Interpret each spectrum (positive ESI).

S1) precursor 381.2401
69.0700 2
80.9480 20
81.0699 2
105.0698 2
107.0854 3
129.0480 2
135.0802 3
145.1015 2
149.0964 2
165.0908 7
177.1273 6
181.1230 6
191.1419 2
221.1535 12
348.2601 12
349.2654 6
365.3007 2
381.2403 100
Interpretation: Tentative composition C23H34NaO3+. Another ion of the same compound would help confirm this. It comes off at 5.0 min.
Assigned peaks: 381.2403: precursor; 221.1535: C14H21O2+; 181.1230: C11H17O2+; 177.1273: C12H17O+; 165.0908: C10H13O2+; 149.0964: C10H13O+; 145.1015: C11H13+; 135.0802: C9H11O+; 107.0854: C8H11+; 105.0698: C8H9+; 81.0699: C6H9+; 69.0700: C5H9+

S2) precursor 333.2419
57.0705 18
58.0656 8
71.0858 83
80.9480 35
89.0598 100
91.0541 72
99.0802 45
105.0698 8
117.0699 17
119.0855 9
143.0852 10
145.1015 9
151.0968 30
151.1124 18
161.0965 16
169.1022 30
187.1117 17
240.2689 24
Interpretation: Ion C21H33O3+, likely [M+H]+ of C21H32O3; structure open. It comes off at 5.1 min.
Assigned peaks: 187.1117: C13H15O+; 161.0965: C11H13O+; 151.1124: C10H15O+; 145.1015: C11H13+; 143.0852: C11H11+; 119.0855: C9H11+; 117.0699: C9H9+; 105.0698: C8H9+; 99.0802: C6H11O+; 91.0541: C7H7+; 71.0858: C5H11+; 57.0705: C4H9+

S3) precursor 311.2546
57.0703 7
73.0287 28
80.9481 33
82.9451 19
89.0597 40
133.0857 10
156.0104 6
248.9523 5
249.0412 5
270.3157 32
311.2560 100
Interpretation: Small ions: 89.0597 C4H9O2+, 73.0287 C3H5O2+, 57.0703 C4H9+. Commonly read as 89.0597 (polyethylene glycol unit), though other structures fit. It comes off at 5.2 min.

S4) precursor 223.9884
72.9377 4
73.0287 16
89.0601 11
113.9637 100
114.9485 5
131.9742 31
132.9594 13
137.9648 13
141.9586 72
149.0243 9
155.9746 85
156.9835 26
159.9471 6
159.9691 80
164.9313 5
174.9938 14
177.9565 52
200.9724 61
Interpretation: Likely inorganic or metal-containing ion. It comes off at 5.0 min.

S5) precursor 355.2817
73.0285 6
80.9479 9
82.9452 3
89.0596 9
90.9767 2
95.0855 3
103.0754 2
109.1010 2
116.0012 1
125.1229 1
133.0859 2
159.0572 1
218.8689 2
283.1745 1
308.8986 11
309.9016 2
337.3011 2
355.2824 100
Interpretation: Tentative composition C21H39O4+. This scan alone may not settle the call. It comes off at 5.2 min.

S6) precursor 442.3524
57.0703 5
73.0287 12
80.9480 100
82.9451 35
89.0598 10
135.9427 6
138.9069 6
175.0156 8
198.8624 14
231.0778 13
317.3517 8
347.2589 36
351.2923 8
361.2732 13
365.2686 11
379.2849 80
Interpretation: Tentative composition C25H48NO5+. This scan alone may not settle the call. It comes off at 5.1 min.

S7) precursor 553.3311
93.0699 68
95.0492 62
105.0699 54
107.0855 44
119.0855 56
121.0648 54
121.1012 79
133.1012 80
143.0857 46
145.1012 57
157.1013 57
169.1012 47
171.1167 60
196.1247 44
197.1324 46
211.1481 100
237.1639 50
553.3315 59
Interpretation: Small ions: 171.1167 C13H15+, 169.1012 C13H13+, 157.1013 C12H13+, 145.1012 C11H13+, 143.0857 C11H11+, 133.1012 C10H13+, 121.1012 C9H13+, 119.0855 C9H11+, 107.0855 C8H11+, 105.0699 C8H9+, 93.0699 C7H9+. Ranked ion formulas (unconfirmed): C37H45O4+, score 0.42. It comes off at 5.1 min.

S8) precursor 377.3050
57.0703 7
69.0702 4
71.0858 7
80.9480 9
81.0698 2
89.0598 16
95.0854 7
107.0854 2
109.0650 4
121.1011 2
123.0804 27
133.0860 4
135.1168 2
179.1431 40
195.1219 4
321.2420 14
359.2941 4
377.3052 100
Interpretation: Tentative composition C24H41O3+. It comes off at 5.2 min.
Ranked candidates for C24H40O3 [M+H]+: CCCCCc1oc(C=CCCCCCCCCCCC(=O)O)c(C)c1C (in silico), p=20%; other, p=80%
Assigned peaks: 377.3052: precursor; 359.2941: C24H39O2+ (loss of H2O); 321.2420: C20H33O3+ (loss of C4H8); 179.1431: C12H19O+; 135.1168: C10H15+; 123.0804: C8H11O+; 121.1011: C9H13+; 109.0650: C7H9O+; 107.0854: C8H11+; 95.0854: C7H11+; 81.0698: C6H9+; 71.0858: C5H11+; 69.0702: C5H9+; 57.0703: C4H9+

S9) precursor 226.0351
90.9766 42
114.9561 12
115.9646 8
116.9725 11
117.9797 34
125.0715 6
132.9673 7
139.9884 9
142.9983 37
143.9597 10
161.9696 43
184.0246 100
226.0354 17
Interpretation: Likely inorganic or metal-containing ion. This scan alone may not settle the call. It comes off at 5.2 min.

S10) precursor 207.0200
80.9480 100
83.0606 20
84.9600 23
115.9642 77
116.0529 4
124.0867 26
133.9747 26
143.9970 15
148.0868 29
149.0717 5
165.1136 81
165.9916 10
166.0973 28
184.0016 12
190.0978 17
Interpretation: No confident match or formula. It comes off at 5.2 min.

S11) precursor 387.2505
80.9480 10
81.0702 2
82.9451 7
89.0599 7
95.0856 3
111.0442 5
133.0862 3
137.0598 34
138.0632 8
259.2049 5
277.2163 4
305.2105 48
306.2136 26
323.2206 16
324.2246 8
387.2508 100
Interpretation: Ion C22H36NaO4+, likely [M+Na]+ of C22H36O4; structure open. It comes off at 5.1 min.
Assigned peaks: 387.2508: precursor; 277.2163: C18H29O2+; 259.2049: C18H27O+; 137.0598: C8H9O2+; 111.0442: C6H7O2+; 95.0856: C7H11+; 81.0702: C6H9+

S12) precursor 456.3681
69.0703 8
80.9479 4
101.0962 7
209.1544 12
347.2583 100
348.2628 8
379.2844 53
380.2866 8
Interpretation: Small ions: 101.0962 C6H13O+, 69.0703 C5H9+. Ranked ion formulas (unconfirmed): C26H50NO5+, score 0.12. It comes off at 5.1 min.

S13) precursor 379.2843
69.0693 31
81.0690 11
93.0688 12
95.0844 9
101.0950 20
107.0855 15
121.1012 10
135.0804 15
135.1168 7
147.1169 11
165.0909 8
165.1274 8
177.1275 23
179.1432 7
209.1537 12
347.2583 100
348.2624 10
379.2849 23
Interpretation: Ion C23H39O4+, likely [M+H]+ of C23H38O4; structure open. It comes off at 5.1 min.
Assigned peaks: 379.2849: precursor; 347.2583: C22H35O3+ (loss of CH4O); 209.1537: C13H21O2+; 179.1432: C12H19O+; 177.1275: C12H17O+; 165.1274: C11H17O+; 165.0909: C10H13O2+; 147.1169: C11H15+; 135.1168: C10H15+; 135.0804: C9H11O+; 121.1012: C9H13+; 107.0855: C8H11+; 81.0690: C6H9+; 69.0693: C5H9+

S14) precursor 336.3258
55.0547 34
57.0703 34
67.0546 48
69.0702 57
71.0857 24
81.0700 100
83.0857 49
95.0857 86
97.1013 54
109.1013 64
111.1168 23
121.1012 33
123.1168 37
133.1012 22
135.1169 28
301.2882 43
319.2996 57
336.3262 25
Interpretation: Tentatively the lipid FA 22:2 amide (C22H41NO, [M+H]+). It comes off at 5.0 min.
Assigned peaks: 336.3262: precursor; 319.2996: C22H39O+ (loss of NH3); 301.2882: C22H37+ (loss of H2O + NH3); 135.1169: C10H15+; 133.1012: C10H13+; 123.1168: C9H15+; 121.1012: C9H13+; 111.1168: C8H15+; 109.1013: C8H13+; 97.1013: C7H13+; 95.0857: C7H11+; 83.0857: C6H11+; 81.0700: C6H9+; 71.0857: C5H11+; 69.0702: C5H9+; 67.0546: C5H7+; 57.0703: C4H9+; 55.0547: C4H7+

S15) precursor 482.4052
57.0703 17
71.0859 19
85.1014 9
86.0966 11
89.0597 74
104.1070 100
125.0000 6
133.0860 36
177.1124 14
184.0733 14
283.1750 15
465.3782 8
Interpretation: Tentative composition C25H56NO7+. It comes off at 5.2 min.
Assigned peaks: 465.3782: C25H53O7+ (loss of NH3); 283.1750: C12H27O7+; 85.1014: C6H13+; 71.0859: C5H11+; 57.0703: C4H9+

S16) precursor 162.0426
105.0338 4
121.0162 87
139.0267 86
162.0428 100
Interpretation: Probably not a sample metabolite as such: calcium adduct ion, CaC2H10N4O2+. It comes off at 5.2 min.

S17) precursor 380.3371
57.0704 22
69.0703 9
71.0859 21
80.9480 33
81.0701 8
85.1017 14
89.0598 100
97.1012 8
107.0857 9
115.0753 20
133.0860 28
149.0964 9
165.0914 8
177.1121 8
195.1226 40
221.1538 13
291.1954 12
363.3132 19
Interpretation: Tentatively 3,6,9,12-Tetraoxatetracosan-1-ol, CCCCCCCCCCCCOCCOCCOCCOCCO or a related isomer (C20H42O5, [M+NH4]+). Likely class: Organooxygen compounds. It comes off at 5.0 min.
Ranked candidates for C20H42O5 [M+NH4]+: 3,6,9,12-Tetraoxatetracosan-1-ol, CCCCCCCCCCCCOCCOCCOCCOCCO, p=52%; other, p=48%
Assigned peaks: 195.1226: C8H19O5+; 149.0964: C10H13O+; 115.0753: C6H11O2+; 107.0857: C8H11+; 97.1012: C7H13+; 85.1017: C6H13+; 81.0701: C6H9+; 71.0859: C5H11+; 69.0703: C5H9+; 57.0704: C4H9+

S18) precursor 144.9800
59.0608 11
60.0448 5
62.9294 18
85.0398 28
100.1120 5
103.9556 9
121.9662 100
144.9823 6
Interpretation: Likely inorganic or metal-containing ion. This scan alone may not settle the call. It comes off at 5.0 min.

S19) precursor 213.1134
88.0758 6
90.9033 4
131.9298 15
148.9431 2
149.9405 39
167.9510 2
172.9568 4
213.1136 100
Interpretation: Likely inorganic or metal-containing ion. It comes off at 5.0 min.

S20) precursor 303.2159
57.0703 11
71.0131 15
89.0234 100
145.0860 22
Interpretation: [M+H]+ of C16H30O5; best candidate, uncertain: dibutyl 2-butoxybutanedioate, CCCCOC(=O)CC(OCCCC)C(=O)OCCCC. It comes off at 5.0 min.
Ranked candidates for C16H30O5 [M+H]+: dibutyl 2-butoxybutanedioate, CCCCOC(=O)CC(OCCCC)C(=O)OCCCC, p=60%; bis(2-methylpropyl) 2-(2-methylpropoxy)butanedioate, CC(C)COC(=O)CC(OCC(C)C)C(=O)OCC(C)C, p=9%; other, p=31%
Assigned peaks: 145.0860: C7H13O3+; 89.0234: C3H5O3+; 71.0131: C3H3O2+; 57.0703: C4H9+

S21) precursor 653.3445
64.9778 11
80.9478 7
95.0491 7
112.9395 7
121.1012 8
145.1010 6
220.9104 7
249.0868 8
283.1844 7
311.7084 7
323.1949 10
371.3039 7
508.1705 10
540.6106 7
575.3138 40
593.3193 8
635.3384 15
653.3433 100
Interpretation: Small ions: 145.1010 C11H13+, 121.1012 C9H13+. It comes off at 5.2 min.

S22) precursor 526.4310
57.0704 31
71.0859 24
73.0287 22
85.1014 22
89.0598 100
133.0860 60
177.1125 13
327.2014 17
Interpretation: Likely CCCCCCCCCCCCCOCCOCCOCCOCCOCCOCCOCCO or a close isomer (C27H56O8, [M+NH4]+). Likely class: Organooxygen compounds. It comes off at 5.0 min.
Ranked candidates for C27H56O8 [M+NH4]+: CCCCCCCCCCCCCOCCOCCOCCOCCOCCOCCOCCO, p=70%; CC(C)CCCCCCCCCCOCCOCCOCCOCCOCCOCCOCCO, p=4%; other, p=26%
Assigned peaks: 327.2014: C14H31O8+; 85.1014: C6H13+; 73.0287: C3H5O2+; 71.0859: C5H11+; 57.0704: C4H9+

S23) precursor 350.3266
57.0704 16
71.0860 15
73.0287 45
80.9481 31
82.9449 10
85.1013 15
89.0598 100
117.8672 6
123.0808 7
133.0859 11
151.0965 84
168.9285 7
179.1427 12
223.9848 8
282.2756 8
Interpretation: Tentatively 2-[2-(2-tridecoxyethoxy)ethoxy]ethanol, CCCCCCCCCCCCCOCCOCCOCCO or a related isomer (C19H40O4, [M+NH4]+). Likely class: Organooxygen compounds. It comes off at 5.3 min.
Ranked candidates for C19H40O4 [M+NH4]+: 2-[2-(2-tridecoxyethoxy)ethoxy]ethanol, CCCCCCCCCCCCCOCCOCCOCCO, p=62%; 2-[2-[2-(11-methyldodecoxy)ethoxy]ethoxy]ethanol, CC(C)CCCCCCCCCCOCCOCCOCCO, p=3%; other, p=35%
Assigned peaks: 179.1427: C12H19O+; 151.0965: C6H15O4+; 123.0808: C8H11O+; 85.1013: C6H13+; 73.0287: C3H5O2+; 71.0860: C5H11+; 57.0704: C4H9+

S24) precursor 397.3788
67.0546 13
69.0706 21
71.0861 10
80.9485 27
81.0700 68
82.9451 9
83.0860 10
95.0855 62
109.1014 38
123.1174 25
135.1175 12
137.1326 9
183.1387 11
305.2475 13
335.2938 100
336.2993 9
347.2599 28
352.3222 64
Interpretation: Tentative composition C24H49N2O2+. Another ion of the same compound would help confirm this. It comes off at 5.2 min.
Assigned peaks: 352.3222: C22H42NO2+ (loss of C2H7N); 183.1387: C11H19O2+; 137.1326: C10H17+; 135.1175: C10H15+; 123.1174: C9H15+; 109.1014: C8H13+; 95.0855: C7H11+; 83.0860: C6H11+; 81.0700: C6H9+; 71.0861: C5H11+; 69.0706: C5H9+; 67.0546: C5H7+

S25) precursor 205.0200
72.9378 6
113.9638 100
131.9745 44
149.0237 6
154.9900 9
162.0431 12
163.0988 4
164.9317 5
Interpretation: Likely inorganic or metal-containing ion. It comes off at 5.2 min.

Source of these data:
Source given for the study: environmental samples
Instrument: Q Exactive
Preparation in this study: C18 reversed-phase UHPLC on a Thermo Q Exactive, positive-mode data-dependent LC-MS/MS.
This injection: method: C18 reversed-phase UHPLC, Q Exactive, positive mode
Title: EMP 500 Metabolomics
MassIVE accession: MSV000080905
